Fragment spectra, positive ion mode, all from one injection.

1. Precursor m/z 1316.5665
145.0647; 38 C10H9O+ | 163.0754; 14 C10H11O2+ | 183.1492; 71 C10H19N2O+ | 211.1440; 59 C11H19N2O2+ | 227.1391; 16 C11H19N2O3+ | 228.1707; 100 C11H22N3O2+ | 242.1178; 15 C15H16NO2+ | 270.1120; 15 C16H16NO3+ | 288.1229; 10 C16H18NO4+ | 311.1022; 21 | 322.2135; 14 C19H30O4+• | 339.2390; 12 C17H31N4O3+ | 340.2235; 19 | 357.2491; 26 C17H33N4O4+ | 428.1451; 15 | 451.1247; 11 | 469.1353; 41 | 478.2210; 8 | 487.1443; 19 | 496.2337; 8 | 553.1570; 11 | 867.2823; 13
Interpretation: Likely formula C62H81N11O21 ([M+H]+, ion C62H82N11O21+). (p = 0.77). It comes off at 304 s.

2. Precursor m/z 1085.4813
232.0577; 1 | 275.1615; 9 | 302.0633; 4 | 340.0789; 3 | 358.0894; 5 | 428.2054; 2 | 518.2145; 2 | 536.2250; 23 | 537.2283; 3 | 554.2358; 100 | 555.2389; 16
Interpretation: Composition C56H74N2NaO18+; not identified further. Some main peaks are unassigned, so the spectrum may be mixed. It comes off at 305 s.

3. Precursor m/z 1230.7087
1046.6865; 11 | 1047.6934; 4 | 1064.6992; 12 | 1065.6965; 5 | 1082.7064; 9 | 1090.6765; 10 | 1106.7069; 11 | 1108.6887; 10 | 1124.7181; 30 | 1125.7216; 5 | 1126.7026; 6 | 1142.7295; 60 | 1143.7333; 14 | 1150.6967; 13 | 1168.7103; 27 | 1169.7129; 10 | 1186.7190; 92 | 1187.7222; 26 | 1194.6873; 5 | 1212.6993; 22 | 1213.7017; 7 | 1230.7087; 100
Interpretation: Mass differences fit H2O to 1212.6993, CO2 to 1186.7190. Formula: undetermined. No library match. It comes off at 307 s.

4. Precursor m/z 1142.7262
122.0823; 5 | 126.9652; 3 | 126.9701; 4 | 366.0971; 6 C20H16NO6+ | 554.2350; 6 | 984.6894; 9 C56H94N3O11+ | 1002.7000; 8 C56H96N3O12+ | 1038.7200; 14 C56H100N3O14+ | 1044.7118; 9 | 1062.7195; 14 C58H100N3O14+ (loss of CH4O4) | 1079.7164; 4 | 1080.7208; 19 | 1081.7198; 3 | 1088.7009; 12 C59H98N3O15+ (loss of 3 H2O) | 1089.6947; 4 | 1097.7242; 7 | 1098.7400; 98 C58H104N3O16+ (loss of CO2) | 1099.7437; 28 | 1106.6991; 14 | 1124.7109; 20 | 1125.7111; 6 | 1142.7264; 100 C59H104N3O18+ (precursor)
Interpretation: Tentatively Niphimycin, CNC(=N)NCCCC=CCCCC(C)CC(C)C1OC(=O)C(C)C(O)C=CC(C)C(O)CC(O)C(C)C(O)CCC(C)C(O)CC2(O)OC(CC(OC(=O)CC(=O)O)CC(O)CC(O)C(C)C(O)C=CC=CC1C)CC(O)C2O or a related isomer (C59H103N3O18, [M+H]+). (p = 0.52). It comes off at 307 s.
Ranked candidates for C59H103N3O18 [M+H]+: 24% Niphimycin, CNC(=N)NCCCC=CCCCC(C)CC(C)C1OC(=O)C(C)C(O)C=CC(C)C(O)CC(O)C(C)C(O)CCC(C)C(O)CC2(O)OC(CC(OC(=O)CC(=O)O)CC(O)CC(O)C(C)C(O)C=CC=CC1C)CC(O)C2O; 21% Scopafungin, CC(CCCC=CCCCN(C)C(=N)N)CC(C)C1OC(=O)C(C)C(O)C=CC(C)C(O)C(C)C(O)C(C)C(O)CCCC(O)CC2(O)OC(CC(OC(=O)CC(=O)O)CC(O)CC(O)C(C)C(O)C=CC=CC1C)CC(O)C2O; 11% niphimycin C, CN=C(N)NCCCC=CCCCC(C)CC(C)C1OC(=O)C(C)C(O)C=CC(C)C(O)CC(O)C(C)C(O)CCC(C)C(O)CC2(O)OC(CC(O)CC(OC(=O)CC(=O)O)CC(O)C(C)C(O)C=CC=CC1C)CC(O)C2O; 44% none of these

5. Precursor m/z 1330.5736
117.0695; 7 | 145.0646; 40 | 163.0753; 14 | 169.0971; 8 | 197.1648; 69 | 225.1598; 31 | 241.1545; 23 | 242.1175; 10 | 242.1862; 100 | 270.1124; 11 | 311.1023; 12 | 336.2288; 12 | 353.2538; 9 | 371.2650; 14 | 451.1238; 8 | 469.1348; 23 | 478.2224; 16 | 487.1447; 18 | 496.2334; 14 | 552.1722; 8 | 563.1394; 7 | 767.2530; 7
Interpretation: Fragments with one fitting formula: 169.0971 C8H13N2O2+, 117.0695 C9H9+. Formula: undetermined. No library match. It comes off at 303 s.

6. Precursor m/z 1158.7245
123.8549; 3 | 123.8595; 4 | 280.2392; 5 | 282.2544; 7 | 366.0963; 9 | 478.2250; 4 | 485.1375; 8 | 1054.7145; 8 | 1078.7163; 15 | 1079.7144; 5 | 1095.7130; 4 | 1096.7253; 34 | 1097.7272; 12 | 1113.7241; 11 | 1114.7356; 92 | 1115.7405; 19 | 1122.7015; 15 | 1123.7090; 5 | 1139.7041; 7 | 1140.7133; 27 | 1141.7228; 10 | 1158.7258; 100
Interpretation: Mass differences fit H2O to 1140.7133, 2 H2O to 1122.7015, CO2 to 1114.7356. Formula: undetermined. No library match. It comes off at 306 s.

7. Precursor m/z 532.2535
107.0854; 13 C8H11+ | 121.1010; 25 C9H13+ | 135.1166; 20 C10H15+ | 145.1010; 15 C11H13+ | 154.0497; 23 C7H8NO3+ | 163.1116; 47 C11H15O+ | 166.0861; 19 C9H12NO2+ | 179.1428; 24 C12H19O+ | 190.0860; 24 C11H12NO2+ | 216.0653; 23 C12H10NO3+ | 217.1585; 18 C15H21O+ | 274.1070; 16 C15H16NO4+ | 298.1071; 71 C17H16NO4+ | 316.1176; 55 C17H18NO5+ | 324.0863; 19 | 342.0969; 13 C18H16NO6+ | 352.1904; 100 C22H26NO3+ | 353.1938; 14 | 370.2009; 16 C22H28NO4+ | 460.2114; 22 C28H30NO5+ (loss of H8O4) | 478.2220; 67 C28H32NO6+ (loss of 3 H2O) | 496.2324; 13 C28H34NO7+ (loss of 2 H2O)
Interpretation: Likely formula C28H37NO9 ([M+H]+, ion C28H38NO9+). (p = 0.82). It comes off at 302 s.

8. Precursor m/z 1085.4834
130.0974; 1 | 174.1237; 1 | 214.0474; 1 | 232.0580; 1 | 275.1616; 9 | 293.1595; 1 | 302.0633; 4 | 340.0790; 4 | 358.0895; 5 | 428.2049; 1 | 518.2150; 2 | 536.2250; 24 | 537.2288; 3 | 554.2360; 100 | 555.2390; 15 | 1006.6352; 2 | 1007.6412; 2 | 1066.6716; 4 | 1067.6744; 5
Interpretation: Composition C56H74N2NaO18+; not identified further. Some main peaks are unassigned, so the spectrum may be mixed. It comes off at 306 s.

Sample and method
Species: Streptomyces sp.
Instrument: Q Exactive
Study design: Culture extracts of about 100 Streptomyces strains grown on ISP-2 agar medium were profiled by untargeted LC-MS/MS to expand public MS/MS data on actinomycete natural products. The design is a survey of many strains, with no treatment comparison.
Sample metadata: medium: ISP-2 agar; time: 14 days; material: culture extract; method: C18 reversed phase, positive mode DDA, Q Exactive; extract: methanol
Title: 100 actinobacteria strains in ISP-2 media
